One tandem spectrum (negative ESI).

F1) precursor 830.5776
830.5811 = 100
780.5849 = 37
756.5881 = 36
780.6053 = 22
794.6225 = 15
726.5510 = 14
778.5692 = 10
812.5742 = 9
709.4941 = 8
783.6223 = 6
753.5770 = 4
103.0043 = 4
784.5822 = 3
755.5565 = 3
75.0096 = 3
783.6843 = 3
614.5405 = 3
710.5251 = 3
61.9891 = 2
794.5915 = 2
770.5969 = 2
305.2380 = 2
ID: Fragments with one fitting formula: 103.0043 C3H3O4-, 75.0096 C2H3O3-. Retention 110 s. Collision energy 30.

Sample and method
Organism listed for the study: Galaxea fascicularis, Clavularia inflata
Mass spectrometer: ABI Sciex 6600 TripleTOF
Run details: time: 72 h; material: whole coral holobiont; treatment: heat stress (33 °C); method: HILIC, negative mode; chromatography: HILIC; ACQUITY UPLC BEH Amide (100 x 2.1mm,1.7um)
Data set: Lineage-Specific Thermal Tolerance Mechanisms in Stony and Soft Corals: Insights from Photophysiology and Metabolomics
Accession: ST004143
